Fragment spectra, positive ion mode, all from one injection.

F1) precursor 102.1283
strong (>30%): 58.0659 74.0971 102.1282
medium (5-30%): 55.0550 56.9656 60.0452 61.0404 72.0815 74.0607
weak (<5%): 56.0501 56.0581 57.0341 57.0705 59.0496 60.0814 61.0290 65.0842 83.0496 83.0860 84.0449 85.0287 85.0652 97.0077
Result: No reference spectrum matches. No confident formula. Losses from the precursor: C2H4 to 74.0971. Observed at 1.9 min.

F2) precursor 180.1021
strong (>30%): 133.0527 [C8H7NO+•] 180.1023 [precursor]
medium (5-30%): 54.9474 56.9657 65.0391 [C5H5+] 67.0546 [C5H7+] 70.9427 79.0545 [C6H7+] 80.0499 [C5H6N+] 81.0701 [C6H9+] 91.0548 [C7H7+] 93.0576 [C6H7N+•] 95.0494 [C6H7O+] 106.0656 [C7H8N+] 117.0703 [C9H9+] 119.0732 [C8H9N+•] 120.0812 [C8H10N+] 129.9793 134.0971 [C9H12N+] 144.0809 [C10H10N+] 147.0683 [C9H9NO+•] 162.0914 [C10H12NO+]
weak (<5%): 53.0392 [C4H5+] 88.9527 97.0079 98.8978 105.0701 [C8H9+] 109.0527 [C6H7NO+•]
Result: Likely formula C10H13NO2 ([M+H]+, ion C10H14NO2+). Observed at 1.9 min.

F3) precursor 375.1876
strong (>30%): 84.0451 [C4H6NO+] 86.0972 [C5H12N+]
medium (5-30%): 56.0502 [C3H6N+] 69.0704 [C5H9+] 70.0655 [C4H8N+] 72.0814 [C4H10N+] 84.0812 [C5H10N+] 87.0557 [C3H7N2O+] 88.0394 [C3H6NO2+] 130.0501 [C5H8NO3+] 137.0208 201.1230 [C9H17N2O3+] 249.1849
weak (<5%): 53.0029 [C3HO+]
Result: Ion formula probably C15H27N4O7+. Observed at 1.9 min.
Chance of each structure for C15H26N4O7 [M+H]+: Ile-Asp-Gln, CCC(C)C(N)C(=O)NC(CC(=O)O)C(=O)NC(CCC(N)=O)C(=O)O, p=16% | Leu-Asp-Gln, CC(C)CC(N)C(=O)NC(CC(=O)O)C(=O)NC(CCC(N)=O)C(=O)O, p=9% | CC(C)CC(NC(=O)CCC(N)C(=O)O)C(=O)NC(CC(N)=O)C(=O)O, p=8% | Ile-Asn-Glu, CCC(C)C(N)C(=O)NC(CC(N)=O)C(=O)NC(CCC(=O)O)C(=O)O, p=4% | Asp-Ile-Gln, CCC(C)C(NC(=O)C(N)CC(=O)O)C(=O)NC(CCC(N)=O)C(=O)O, p=3% | other, p=60%

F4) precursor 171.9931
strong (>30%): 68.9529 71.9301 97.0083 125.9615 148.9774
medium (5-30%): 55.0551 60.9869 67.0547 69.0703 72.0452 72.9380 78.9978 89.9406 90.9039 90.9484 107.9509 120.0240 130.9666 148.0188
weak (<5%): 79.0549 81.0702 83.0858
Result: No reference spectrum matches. No confident formula. Observed at 2.0 min.

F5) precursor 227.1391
strong (>30%): 55.9353 72.9379 90.9484 97.0767 [C5H9N2+] 141.1026 [C7H13N2O+] 227.1394 [precursor]
medium (5-30%): 55.0548 [C4H7+] 56.9431 57.0706 [C4H9+] 67.0546 [C5H7+] 69.0704 [C5H9+] 70.0659 [C4H8N+] 79.0546 [C6H7+] 81.0704 [C6H9+] 87.0448 [C4H7O2+] 91.0546 [C7H7+] 108.9588 110.0840 113.9640 123.0916 [C7H11N2+] 123.9458 125.9616 136.9536 146.9613 181.9512
weak (<5%): 71.9297 93.0702 [C7H9+] 131.9747
Result: Ion formula probably C11H19N2O3+. Another ion of the same compound would help confirm this. Observed at 2.0 min.

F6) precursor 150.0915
strong (>30%): 126.0552 150.0915 [precursor]
medium (5-30%): 80.0501 [C5H6N+] 105.0036 108.0449 [C6H6NO+] 109.0527 [C6H7NO+•] 120.0447 [C7H6NO+] 127.0587
weak (<5%): 53.0390 [C4H5+] 65.0393 67.0545 [C5H7+] 79.0549 [C6H7+] 81.0530 81.0575 81.0700 [C6H9+] 86.9927 91.0544 [C7H7+] 95.0491 [C6H7O+] 95.0859 96.0443 [C5H6NO+] 100.0245 105.0699 [C8H9+] 110.0557 118.0353 121.0482 122.0601 [C7H8NO+] 123.0143 128.0191
Result: Composition C9H12NO+; not identified further. Observed at 2.0 min.

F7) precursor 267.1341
strong (>30%): 136.0619 160.0997 [C10H12N2+•] 205.0974 [C11H13N2O2+] 267.1340 [precursor]
medium (5-30%): 55.0548 [C4H7+] 67.0546 [C5H7+] 69.0703 [C5H9+] 79.0546 [C6H7+] 81.0700 [C6H9+] 91.0546 [C7H7+] 93.0702 [C7H9+] 95.0861 [C7H11+] 119.0351 [C4H7O4+] 119.0861 [C9H11+] 121.0762 [C7H9N2+] 131.0604 [C8H7N2+] 132.0684 [C8H8N2+•] 137.0462 177.1026 [C10H13N2O+]
weak (<5%): 55.9349 70.0654 87.0445 94.0402 97.0080 109.1017 [C8H13+] 119.0608 159.0919 [C10H11N2+] 161.1042
Result: Ion formula probably C13H19N2O4+. The call may need more than this one scan. Observed at 2.0 min.
Chance of each structure for C13H18N2O4 [M+H]+: H-Thr-Phe-OH, CC(O)C(N)C(=O)NC(Cc1ccccc1)C(=O)O, p=48% | other, p=52%

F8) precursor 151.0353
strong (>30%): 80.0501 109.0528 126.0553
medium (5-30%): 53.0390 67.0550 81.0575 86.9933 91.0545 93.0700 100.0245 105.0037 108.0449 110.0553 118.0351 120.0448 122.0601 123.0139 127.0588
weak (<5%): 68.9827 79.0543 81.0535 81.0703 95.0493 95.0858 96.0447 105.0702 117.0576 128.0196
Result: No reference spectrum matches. No confident formula. By mass alone: 53.0390 C4H5+. Observed at 2.0 min.

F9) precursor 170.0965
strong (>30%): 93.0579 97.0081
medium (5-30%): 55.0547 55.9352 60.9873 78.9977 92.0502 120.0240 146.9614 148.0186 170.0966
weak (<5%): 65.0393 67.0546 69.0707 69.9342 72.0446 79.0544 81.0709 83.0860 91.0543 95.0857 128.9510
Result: Composition C12H12N+; not identified further. Observed at 2.0 min.

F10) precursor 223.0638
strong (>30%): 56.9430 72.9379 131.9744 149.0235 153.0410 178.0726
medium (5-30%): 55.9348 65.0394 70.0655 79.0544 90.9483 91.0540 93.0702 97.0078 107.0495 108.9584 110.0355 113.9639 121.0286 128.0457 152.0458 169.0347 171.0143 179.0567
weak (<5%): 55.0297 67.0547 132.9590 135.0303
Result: Probably not a sample metabolite as such: iron adduct ion, FeC8H15N4+. Observed at 2.0 min.

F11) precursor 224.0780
strong (>30%): 56.9431 72.9379 131.9745 153.0409 [C5H5N4O2+] 178.0725 [C7H8N5O+]
medium (5-30%): 55.0295 [C2H3N2+] 55.9348 65.0394 [C5H5+] 79.0544 90.9483 91.0543 93.0704 95.0492 108.9585 110.0354 [C4H4N3O+] 113.9640 128.0459 [C4H6N3O2+] 132.9590 135.0303 [C5H3N4O+] 149.0237 152.0457 [C6H6N3O2+] 159.9693 179.0566 [C7H7N4O2+]
weak (<5%): 53.0391 [C4H5+] 67.9353 69.0452 93.0087 [C4HN2O+] 97.0081
Result: Likely N2-Carboxyethyl-guanine, O=C(O)CCNc1nc2nc[nH]c2c(=O)[nH]1 or a close isomer (C8H9N5O3, [M+H]+). Observed at 2.0 min.
Chance of each structure for C8H9N5O3 [M+H]+: 2-[(6-oxo-1,7-dihydropurin-2-yl)amino]propanoic acid, CC(Nc1nc2nc[nH]c2c(=O)[nH]1)C(=O)O, p=6% | N2-Carboxyethyl-guanine, O=C(O)CCNc1nc2nc[nH]c2c(=O)[nH]1, p=6% | other, p=88%

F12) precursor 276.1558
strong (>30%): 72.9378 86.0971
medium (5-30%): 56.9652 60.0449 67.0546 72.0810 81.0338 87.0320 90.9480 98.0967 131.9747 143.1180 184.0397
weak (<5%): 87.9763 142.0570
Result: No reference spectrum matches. No confident formula. By mass alone: 143.1180 C7H15N2O+, 98.0967 C6H12N+, 86.0971 C5H12N+, 81.0338 C5H5O+, 72.0810 C4H10N+, 67.0546 C5H7+, 60.0449 C2H6NO+. Observed at 2.0 min.

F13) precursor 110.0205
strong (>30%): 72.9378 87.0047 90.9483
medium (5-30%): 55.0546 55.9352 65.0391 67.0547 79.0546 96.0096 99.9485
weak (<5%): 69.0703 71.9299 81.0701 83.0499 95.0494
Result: Reads as inorganic or metal-containing ion. Observed at 2.0 min.

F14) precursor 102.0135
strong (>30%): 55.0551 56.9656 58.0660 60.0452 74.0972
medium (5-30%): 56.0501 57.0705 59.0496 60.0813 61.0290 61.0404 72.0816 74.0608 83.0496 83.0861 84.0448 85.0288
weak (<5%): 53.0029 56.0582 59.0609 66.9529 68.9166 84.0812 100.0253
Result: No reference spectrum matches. No confident formula. Observed at 2.0 min.

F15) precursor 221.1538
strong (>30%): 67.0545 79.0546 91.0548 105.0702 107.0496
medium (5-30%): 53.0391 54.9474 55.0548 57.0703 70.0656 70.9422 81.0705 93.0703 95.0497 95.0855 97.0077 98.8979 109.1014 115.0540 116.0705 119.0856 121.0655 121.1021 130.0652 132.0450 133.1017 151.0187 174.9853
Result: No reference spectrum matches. No confident formula. By mass alone: 133.1017 C10H13+, 121.0655 C8H9O+, 119.0856 C9H11+, 109.1014 C8H13+, 107.0496 C7H7O+, 105.0702 C8H9+, 95.0855 C7H11+, 95.0497 C6H7O+, 93.0703 C7H9+, 91.0548 C7H7+, 81.0705 C6H9+, 79.0546 C6H7+, 70.0656 C4H8N+, 67.0545 C5H7+, 57.0703 C4H9+, 55.0548 C4H7+, 53.0391 C4H5+. Observed at 2.0 min.

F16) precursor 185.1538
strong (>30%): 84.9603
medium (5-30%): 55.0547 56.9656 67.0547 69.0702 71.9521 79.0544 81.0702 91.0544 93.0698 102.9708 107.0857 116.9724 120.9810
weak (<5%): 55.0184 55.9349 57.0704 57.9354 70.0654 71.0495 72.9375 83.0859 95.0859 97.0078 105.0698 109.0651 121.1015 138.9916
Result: Likely formula C11H20O2 ([M+H]+, ion C11H21O2+). Much of the strong signal is not assigned to this ion. Observed at 2.1 min.

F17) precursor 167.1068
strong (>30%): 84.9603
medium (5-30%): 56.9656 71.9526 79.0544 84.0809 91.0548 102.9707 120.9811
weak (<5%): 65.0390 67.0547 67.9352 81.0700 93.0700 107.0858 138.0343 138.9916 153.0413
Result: Ion formula probably C10H15O2+. The call may need more than this one scan. Much of the strong signal is not assigned to this ion. Observed at 2.1 min.

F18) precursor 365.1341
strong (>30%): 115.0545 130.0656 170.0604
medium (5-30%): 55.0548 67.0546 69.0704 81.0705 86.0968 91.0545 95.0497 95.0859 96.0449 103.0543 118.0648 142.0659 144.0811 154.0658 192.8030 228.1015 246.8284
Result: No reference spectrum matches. Ranked ion formulas (unconfirmed): C17H21N2O7+ 0.59. The first would be C17H20N2O7 as [M+H]+. Assuming C17H21N2O7+: assigned ions: 228.1015 C14H14NO2+, 170.0604 C11H8NO+, 154.0658 C11H8N+, 144.0811 C10H10N+, 142.0659 C10H8N+, 130.0656 C9H8N+, 118.0648 C8H8N+, 115.0545 C9H7+, 103.0543 C8H7+, 96.0449 C5H6NO+, 95.0859 C7H11+, 95.0497 C6H7O+, 91.0545 C7H7+, 86.0968 C5H12N+, 81.0705 C6H9+, 69.0704 C5H9+, 67.0546 C5H7+, 55.0548 C4H7+. Observed at 2.1 min.

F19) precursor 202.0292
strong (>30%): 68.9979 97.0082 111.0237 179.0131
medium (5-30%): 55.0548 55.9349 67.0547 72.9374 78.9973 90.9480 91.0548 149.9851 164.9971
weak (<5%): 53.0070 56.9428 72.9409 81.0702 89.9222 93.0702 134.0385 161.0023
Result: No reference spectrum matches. No confident formula. By mass alone: 67.0547 C5H7+, 55.0548 C4H7+. Observed at 2.1 min.

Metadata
Instrument: Thermo-Fisher Q-Orbitrap MS/MS
Preparation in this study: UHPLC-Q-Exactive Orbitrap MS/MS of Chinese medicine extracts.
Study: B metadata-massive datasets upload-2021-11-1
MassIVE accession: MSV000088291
